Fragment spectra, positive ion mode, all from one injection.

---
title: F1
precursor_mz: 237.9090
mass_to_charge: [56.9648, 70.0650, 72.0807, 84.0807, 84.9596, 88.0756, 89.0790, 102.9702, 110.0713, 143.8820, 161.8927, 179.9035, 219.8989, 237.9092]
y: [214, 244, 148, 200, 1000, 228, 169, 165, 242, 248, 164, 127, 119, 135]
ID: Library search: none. No confident formula. Neutral losses: H2O to 219.8989. tR 42 s.

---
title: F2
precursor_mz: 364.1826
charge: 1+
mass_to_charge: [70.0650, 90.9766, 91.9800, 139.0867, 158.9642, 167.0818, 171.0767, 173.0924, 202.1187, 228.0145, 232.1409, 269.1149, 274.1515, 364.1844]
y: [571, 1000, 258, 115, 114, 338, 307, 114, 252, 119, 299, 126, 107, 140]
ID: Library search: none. No confident formula. Neutral losses: C5H8O4 to 232.1409. Small ions: 173.0924 C7H13N2O3+, 171.0767 C7H11N2O3+, 167.0818 C8H11N2O2+, 139.0867 C7H11N2O+, 70.0650 C4H8N+. tR 45 s.

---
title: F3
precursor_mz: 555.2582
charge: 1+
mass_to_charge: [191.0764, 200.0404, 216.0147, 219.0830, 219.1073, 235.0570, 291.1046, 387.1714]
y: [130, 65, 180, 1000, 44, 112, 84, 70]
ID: Tentative composition C22H40N6NaO7S+. Another ion of the same compound would help confirm this. tR 46 s.
Fragment ions: 219.1073 C5H16N4NaO4+; 191.0764 C11H13NS+•

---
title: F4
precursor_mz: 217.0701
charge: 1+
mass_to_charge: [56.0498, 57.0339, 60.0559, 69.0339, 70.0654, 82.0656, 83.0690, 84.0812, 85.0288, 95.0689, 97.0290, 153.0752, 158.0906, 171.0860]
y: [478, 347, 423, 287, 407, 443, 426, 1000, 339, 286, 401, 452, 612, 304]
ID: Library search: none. No confident formula. Neutral losses: C5H8O4 to 85.0288. Small ions: 97.0290 C5H5O2+, 85.0288 C4H5O2+, 82.0656 C5H8N+, 70.0654 C4H8N+, 69.0339 C4H5O+, 57.0339 C3H5O+, 56.0498 C3H6N+. tR 48 s.

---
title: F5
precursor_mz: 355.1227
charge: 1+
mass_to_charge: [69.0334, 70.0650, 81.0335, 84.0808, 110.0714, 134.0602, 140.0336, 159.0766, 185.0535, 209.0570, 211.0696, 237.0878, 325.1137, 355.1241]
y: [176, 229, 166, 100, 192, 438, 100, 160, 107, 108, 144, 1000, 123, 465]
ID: Tentative composition C12H20N4NaO7+. A better scan would help confirm this. tR 48 s.
Fragment ions: 355.1241 C12H20N4NaO7+ (precursor); 237.0878 C11H13N2O4+ (loss of CH7N2NaO3); 211.0696 C7H12N2NaO4+ (loss of C5H8N2O3); 185.0535 C5H10N2NaO4+ (loss of C7H10N2O3); 159.0766 C6H11N2O3+ (loss of C6H9N2NaO4); 140.0336 C6H6NO3+; 134.0602 C8H8NO+; 110.0714 C5H8N3+; 84.0808 C5H10N+; 81.0335 C5H5O+; 70.0650 C4H8N+; 69.0334 C4H5O+

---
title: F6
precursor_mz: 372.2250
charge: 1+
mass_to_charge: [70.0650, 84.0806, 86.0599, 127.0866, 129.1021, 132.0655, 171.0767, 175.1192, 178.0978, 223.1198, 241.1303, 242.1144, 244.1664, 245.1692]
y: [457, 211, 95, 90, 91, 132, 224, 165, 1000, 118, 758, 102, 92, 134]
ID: C16H30N5O5+; most likely C16H29N5O5 as [M+H]+. No structure assigned. A better scan would help confirm this. tR 49 s.
Possible structures for C16H29N5O5 [M+H]+ (probability): CC(N)C(=O)NCC(=O)N1CCCC1C(=O)NC(CCCCN)C(=O)O (in silico) (19%); something else (81%)
Fragment ions: 244.1664 C11H22N3O3+ (loss of C5H8N2O2); 242.1144 C10H16N3O4+ (loss of C6H14N2O); 241.1303 C10H17N4O3+ (loss of C6H13NO2); 223.1198 C10H15N4O2+ (loss of C6H15NO3); 178.0978 C9H12N3O+ (loss of C7H18N2O4); 175.1192 C6H15N4O2+ (loss of C10H15NO3); 171.0767 C7H11N2O3+; 132.0655 C5H10NO3+; 129.1021 C6H13N2O+; 127.0866 C6H11N2O+; 86.0599 C4H8NO+; 84.0806 C5H10N+; 70.0650 C4H8N+

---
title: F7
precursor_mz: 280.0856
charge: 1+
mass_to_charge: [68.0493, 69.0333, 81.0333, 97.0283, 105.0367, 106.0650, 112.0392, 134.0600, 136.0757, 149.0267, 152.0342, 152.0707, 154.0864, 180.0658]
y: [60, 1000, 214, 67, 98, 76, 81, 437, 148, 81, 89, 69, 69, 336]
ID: Tentative composition C10H18NO6S+. Another ion of the same compound would help confirm this. tR 51 s.
Fragment ions: 180.0658 C9H10NO3+ (loss of CH8O3S); 154.0864 C8H12NO2+ (loss of C2H6O4S); 152.0707 C8H10NO2+ (loss of C2H8O4S); 152.0342 C7H6NO3+ (loss of C3H12O3S); 149.0267 C5H9O3S+ (loss of C5H9NO3); 136.0757 C8H10NO+ (loss of C2H8O5S); 134.0600 C8H8NO+ (loss of C2H10O5S); 112.0392 C5H6NO2+ (loss of C5H12O4S); 106.0650 C7H8N+ (loss of C3H10O6S); 105.0367 C4H9OS+ (loss of C6H9NO5); 97.0283 C5H5O2+ (loss of C5H13NO4S); 81.0333 C5H5O+ (loss of C5H13NO5S); 69.0333 C4H5O+; 68.0493 C4H6N+

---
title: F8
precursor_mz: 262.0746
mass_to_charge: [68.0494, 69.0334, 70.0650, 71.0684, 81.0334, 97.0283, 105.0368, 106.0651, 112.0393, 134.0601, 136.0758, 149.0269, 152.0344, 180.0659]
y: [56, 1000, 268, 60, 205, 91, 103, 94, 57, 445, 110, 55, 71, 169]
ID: Tentative composition C10H16NO5S+. tR 51 s.
Fragment ions: 180.0659 C9H10NO3+ (loss of CH6O2S); 152.0344 C7H6NO3+ (loss of C3H10O2S); 149.0269 C5H9O3S+ (loss of C5H7NO2); 136.0758 C8H10NO+ (loss of C2H6O4S); 134.0601 C8H8NO+ (loss of C2H8O4S); 112.0393 C5H6NO2+ (loss of C5H10O3S); 106.0651 C7H8N+ (loss of C3H8O5S); 105.0368 C4H9OS+ (loss of C6H7NO4); 97.0283 C5H5O2+ (loss of C5H11NO3S); 81.0334 C5H5O+ (loss of C5H11NO4S); 70.0650 C4H8N+ (loss of C6H8O5S); 69.0334 C4H5O+ (loss of C6H11NO4S); 68.0494 C4H6N+ (loss of C6H10O5S)

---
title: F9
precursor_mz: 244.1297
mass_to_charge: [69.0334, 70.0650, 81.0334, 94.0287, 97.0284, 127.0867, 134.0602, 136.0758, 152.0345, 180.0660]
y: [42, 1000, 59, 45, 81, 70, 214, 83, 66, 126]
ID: Tentative composition C10H18N3O4+. tR 52 s.
Possible structures for C10H17N3O4 [M+H]+ (probability): Gly-Pro-Ala, CC(NC(=O)C1CCCN1C(=O)CN)C(=O)O (21%); Pro-Gly-Ala, CC(NC(=O)CNC(=O)C1CCCN1)C(=O)O (4%); something else (75%)
Fragment ions: 180.0660 C9H10NO3+ (loss of CH8N2O); 152.0345 C7H6NO3+ (loss of C3H12N2O); 136.0758 C8H10NO+ (loss of C2H8N2O3); 134.0602 C8H8NO+ (loss of C2H10N2O3); 127.0867 C6H11N2O+ (loss of C4H7NO3); 97.0284 C5H5O2+ (loss of C5H13N3O2); 94.0287 C5H4NO+ (loss of C5H14N2O3); 81.0334 C5H5O+ (loss of C5H13N3O3); 70.0650 C4H8N+ (loss of C6H10N2O4); 69.0334 C4H5O+ (loss of C6H13N3O3)

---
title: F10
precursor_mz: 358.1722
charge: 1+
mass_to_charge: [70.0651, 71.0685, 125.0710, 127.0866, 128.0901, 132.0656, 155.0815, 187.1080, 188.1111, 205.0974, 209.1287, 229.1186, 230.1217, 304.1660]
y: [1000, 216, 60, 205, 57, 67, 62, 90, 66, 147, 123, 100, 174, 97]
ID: C14H24N5O6+; most likely C14H23N5O6 as [M+H]+. No structure assigned. A better scan would help confirm this. tR 53 s.
Possible structures for C14H23N5O6 [M+H]+ (probability): NCC(=O)N1CCCC1C(=O)NC(CCC(N)=O)C(=O)NCC(=O)O (in silico) (15%); something else (85%)
Fragment ions: 229.1186 C10H17N2O4+ (loss of C4H7N3O2); 209.1287 C11H17N2O2+ (loss of C3H7N3O4); 205.0974 C11H13N2O2+ (loss of C3H11N3O4); 187.1080 C8H15N2O3+ (loss of C6H9N3O3); 155.0815 C7H11N2O2+; 132.0656 C5H10NO3+; 127.0866 C6H11N2O+; 125.0710 C6H9N2O+; 70.0651 C4H8N+

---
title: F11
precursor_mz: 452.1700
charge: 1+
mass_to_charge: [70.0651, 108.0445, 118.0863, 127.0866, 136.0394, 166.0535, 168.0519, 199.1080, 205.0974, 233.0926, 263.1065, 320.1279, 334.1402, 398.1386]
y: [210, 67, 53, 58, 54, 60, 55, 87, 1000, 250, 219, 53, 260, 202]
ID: Tentative composition C20H27ClN5O5+. tR 53 s.
Fragment ions: 398.1386 C20H21ClN5O2+ (loss of 3 H2O); 334.1402 C16H20N3O5+ (loss of C4H7ClN2); 320.1279 C15H19ClN5O+ (loss of C5H8O4); 233.0926 C12H13N2O3+; 205.0974 C11H13N2O2+; 199.1080 C9H15N2O3+; 168.0519 C5H6N5O2+; 127.0866 C6H11N2O+; 118.0863 C5H12NO2+; 108.0445 C6H6NO+; 70.0651 C4H8N+

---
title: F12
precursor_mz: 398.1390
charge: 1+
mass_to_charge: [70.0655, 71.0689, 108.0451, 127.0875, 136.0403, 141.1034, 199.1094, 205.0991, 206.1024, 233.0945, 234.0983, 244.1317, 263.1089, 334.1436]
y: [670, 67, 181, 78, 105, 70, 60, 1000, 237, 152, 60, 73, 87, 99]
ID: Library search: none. No confident formula. Small ions: 70.0655 C4H8N+. tR 53 s.

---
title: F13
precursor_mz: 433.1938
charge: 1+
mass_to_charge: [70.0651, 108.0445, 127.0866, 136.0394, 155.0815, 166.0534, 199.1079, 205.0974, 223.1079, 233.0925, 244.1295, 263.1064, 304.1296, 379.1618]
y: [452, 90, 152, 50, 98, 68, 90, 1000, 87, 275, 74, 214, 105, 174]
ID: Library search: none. Formula candidates: C17H29N4O9+ 0.34. Neutral losses: 3 H2O to 379.1618. Small ions: 155.0815 C7H11N2O2+, 127.0866 C6H11N2O+, 108.0445 C6H6NO+, 70.0651 C4H8N+. tR 55 s.

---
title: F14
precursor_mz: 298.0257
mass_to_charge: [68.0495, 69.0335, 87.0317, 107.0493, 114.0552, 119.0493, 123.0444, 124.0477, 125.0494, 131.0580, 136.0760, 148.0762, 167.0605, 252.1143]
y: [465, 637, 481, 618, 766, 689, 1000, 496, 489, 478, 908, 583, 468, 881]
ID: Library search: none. No confident formula. Small ions: 69.0335 C4H5O+, 68.0495 C4H6N+. tR 58 s.

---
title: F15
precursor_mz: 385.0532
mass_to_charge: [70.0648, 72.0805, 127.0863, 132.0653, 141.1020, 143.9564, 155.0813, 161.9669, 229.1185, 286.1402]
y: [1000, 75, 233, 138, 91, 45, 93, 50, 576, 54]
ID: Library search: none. No confident formula. Small ions: 155.0813 C7H11N2O2+, 141.1020 C7H13N2O+, 132.0653 C5H10NO3+, 127.0863 C6H11N2O+, 72.0805 C4H10N+, 70.0648 C4H8N+. tR 59 s.

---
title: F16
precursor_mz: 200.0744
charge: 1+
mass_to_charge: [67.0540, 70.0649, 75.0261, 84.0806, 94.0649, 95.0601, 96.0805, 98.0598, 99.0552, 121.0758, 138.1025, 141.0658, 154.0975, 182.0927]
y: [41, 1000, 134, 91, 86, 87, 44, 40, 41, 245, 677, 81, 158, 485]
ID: Tentatively Captopril, CC(CS)C(=O)N1CCCC1C(=O)O (C9H15NO3S, [M+H-H2O]+). tR 59 s.

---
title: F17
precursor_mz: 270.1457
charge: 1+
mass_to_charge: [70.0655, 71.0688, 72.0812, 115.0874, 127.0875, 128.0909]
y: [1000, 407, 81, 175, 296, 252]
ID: C12H20N3O4+; most likely C12H19N3O4 as [M+H]+. No structure assigned. tR 59 s.
Possible structures for C12H19N3O4 [M+H]+ (probability): Pro-Gly-Pro, O=C(NCC(=O)N1CCCC1C(=O)O)C1CCCN1 (19%); Gly-Pro-Pro, NCC(=O)N1CCCC1C(=O)N1CCCC1C(=O)O (10%); something else (71%)
Fragment ions: 127.0875 C6H11N2O+ (loss of C6H9NO3); 115.0874 C5H11N2O+ (loss of C7H9NO3); 72.0812 C4H10N+ (loss of C8H10N2O4); 70.0655 C4H8N+

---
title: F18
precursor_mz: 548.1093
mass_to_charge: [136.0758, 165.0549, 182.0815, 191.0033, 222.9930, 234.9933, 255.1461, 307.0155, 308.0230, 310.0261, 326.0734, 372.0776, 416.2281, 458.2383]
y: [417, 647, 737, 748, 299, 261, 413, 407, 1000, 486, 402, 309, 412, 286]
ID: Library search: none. No confident formula. Neutral losses: C6H8O6 to 372.0776. Small ions: 136.0758 C8H10NO+. tR 60 s.

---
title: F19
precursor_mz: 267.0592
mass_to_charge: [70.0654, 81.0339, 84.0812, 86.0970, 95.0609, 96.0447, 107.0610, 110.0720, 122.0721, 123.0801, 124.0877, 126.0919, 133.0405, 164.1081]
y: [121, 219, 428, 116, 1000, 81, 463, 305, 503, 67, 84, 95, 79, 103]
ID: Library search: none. Formula candidates: C15H11N2OS+ 0.76. If right, neutral C15H10N2OS, [M+H]+. Assuming C15H11N2OS+: peaks explained: 133.0405 C7H5N2O+, 96.0447 C5H6NO+, 81.0339 C5H5O+. tR 63 s.

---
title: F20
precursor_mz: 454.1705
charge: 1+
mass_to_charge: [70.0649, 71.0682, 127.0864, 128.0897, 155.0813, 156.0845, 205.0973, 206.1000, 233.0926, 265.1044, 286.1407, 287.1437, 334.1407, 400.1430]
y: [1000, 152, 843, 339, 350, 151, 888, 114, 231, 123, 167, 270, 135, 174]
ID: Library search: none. No confident formula. Small ions: 155.0813 C7H11N2O2+, 127.0864 C6H11N2O+, 70.0649 C4H8N+. tR 64 s.

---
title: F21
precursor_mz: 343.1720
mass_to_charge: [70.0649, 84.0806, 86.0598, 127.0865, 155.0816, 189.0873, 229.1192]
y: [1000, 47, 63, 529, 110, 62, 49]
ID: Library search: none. Formula candidates: C12H27N2O9+ 0.11; C13H23N6O5+ 0.09. Small ions: 127.0865 C6H11N2O+, 86.0598 C4H8NO+, 70.0649 C4H8N+. tR 65 s.

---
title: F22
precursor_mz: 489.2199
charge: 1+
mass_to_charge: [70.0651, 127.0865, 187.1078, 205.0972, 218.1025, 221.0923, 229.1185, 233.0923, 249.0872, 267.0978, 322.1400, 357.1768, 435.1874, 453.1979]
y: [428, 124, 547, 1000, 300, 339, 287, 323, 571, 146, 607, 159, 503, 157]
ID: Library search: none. Formula candidates: C20H33N4O10+ 0.29. Neutral losses: 2 H2O to 453.1979, 3 H2O to 435.1874, C5H8O4 to 357.1768. Small ions: 127.0865 C6H11N2O+, 70.0651 C4H8N+. tR 69 s.

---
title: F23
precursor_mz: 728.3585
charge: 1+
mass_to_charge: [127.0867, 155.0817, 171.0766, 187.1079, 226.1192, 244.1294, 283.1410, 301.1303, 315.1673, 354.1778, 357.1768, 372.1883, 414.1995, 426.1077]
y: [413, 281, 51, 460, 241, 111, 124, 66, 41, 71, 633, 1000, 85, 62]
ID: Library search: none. No confident formula. Small ions: 171.0766 C7H11N2O3+, 155.0817 C7H11N2O2+, 127.0867 C6H11N2O+. tR 69 s.

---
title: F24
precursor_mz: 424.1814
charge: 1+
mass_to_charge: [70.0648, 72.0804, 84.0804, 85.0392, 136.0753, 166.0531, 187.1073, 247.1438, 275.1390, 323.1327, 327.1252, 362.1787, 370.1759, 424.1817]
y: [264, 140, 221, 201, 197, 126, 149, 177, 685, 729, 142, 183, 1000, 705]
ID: C16H27N5NaO7+; most likely C16H27N5O7 as [M+Na]+. No structure assigned. Another ion of the same compound would help confirm this. tR 73 s.
Fragment ions: 424.1817 C16H27N5NaO7+ (precursor); 362.1787 C15H25N5NaO4+ (loss of CH2O3); 323.1327 C12H20N4NaO5+ (loss of C4H7NO2); 275.1390 C15H19N2O3+ (loss of CH8N3NaO4); 247.1438 C14H19N2O2+ (loss of C2H8N3NaO5); 187.1073 C8H15N2O3+; 166.0531 C11H6N2+•; 136.0753 C8H10NO+; 85.0392 C3H5N2O+; 84.0804 C5H10N+; 72.0804 C4H10N+; 70.0648 C4H8N+

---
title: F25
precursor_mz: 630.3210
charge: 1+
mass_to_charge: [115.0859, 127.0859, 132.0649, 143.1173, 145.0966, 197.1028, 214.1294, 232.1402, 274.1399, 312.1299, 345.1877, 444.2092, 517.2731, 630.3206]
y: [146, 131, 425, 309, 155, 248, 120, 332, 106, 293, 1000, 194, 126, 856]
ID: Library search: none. No confident formula. Small ions: 145.0966 C6H13N2O2+, 132.0649 C5H10NO3+. tR 74 s.

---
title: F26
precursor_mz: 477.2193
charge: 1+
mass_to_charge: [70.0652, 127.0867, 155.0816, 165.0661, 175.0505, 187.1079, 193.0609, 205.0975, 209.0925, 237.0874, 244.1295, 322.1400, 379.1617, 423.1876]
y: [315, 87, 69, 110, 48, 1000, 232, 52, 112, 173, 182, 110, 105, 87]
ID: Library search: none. Formula candidates: C19H33N4O10+ 0.61. If right, neutral C19H32N4O10, [M+H]+. Assuming C19H33N4O10+: fragments: 423.1876 C19H27N4O7+, 379.1617 C17H23N4O6+, 244.1295 C10H18N3O4+, 237.0874 C11H13N2O4+, 209.0925 C10H13N2O3+, 205.0975 C11H13N2O2+, 193.0609 C9H9N2O3+, 187.1079 C8H15N2O3+, 175.0505 C9H7N2O2+, 165.0661 C8H9N2O2+, 155.0816 C7H11N2O2+, 127.0867 C6H11N2O+, 70.0652 C4H8N+. tR 74 s.

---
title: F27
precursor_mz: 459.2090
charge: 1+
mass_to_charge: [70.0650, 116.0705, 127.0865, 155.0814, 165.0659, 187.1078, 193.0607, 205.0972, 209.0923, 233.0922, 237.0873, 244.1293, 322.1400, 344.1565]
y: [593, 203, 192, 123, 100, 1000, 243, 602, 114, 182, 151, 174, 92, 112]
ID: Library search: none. Formula candidates: C19H31N4O9+ 0.41. Small ions: 155.0814 C7H11N2O2+, 127.0865 C6H11N2O+, 116.0705 C5H10NO2+, 70.0650 C4H8N+. tR 74 s.

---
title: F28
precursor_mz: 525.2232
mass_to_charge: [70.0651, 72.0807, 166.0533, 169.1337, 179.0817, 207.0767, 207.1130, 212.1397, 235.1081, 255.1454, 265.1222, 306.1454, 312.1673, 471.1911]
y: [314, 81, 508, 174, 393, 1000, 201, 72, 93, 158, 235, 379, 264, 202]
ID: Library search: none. No confident formula. Neutral losses: 3 H2O to 471.1911. Small ions: 169.1337 C9H17N2O+, 72.0807 C4H10N+, 70.0651 C4H8N+. tR 76 s.

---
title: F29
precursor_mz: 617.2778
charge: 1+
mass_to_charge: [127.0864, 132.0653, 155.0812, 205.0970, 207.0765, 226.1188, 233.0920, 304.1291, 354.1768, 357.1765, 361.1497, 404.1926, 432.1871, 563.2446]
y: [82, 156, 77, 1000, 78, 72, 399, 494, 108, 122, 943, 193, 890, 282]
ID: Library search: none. No confident formula. Neutral losses: 3 H2O to 563.2446. Small ions: 132.0653 C5H10NO3+, 127.0864 C6H11N2O+. tR 76 s.

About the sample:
Source: Burkholderia
Acquired on: Orbitrap ID-X
Method: Orbitrap ID-X LC-MS/MS
Medium: 2S4G
Extract: butanol
Data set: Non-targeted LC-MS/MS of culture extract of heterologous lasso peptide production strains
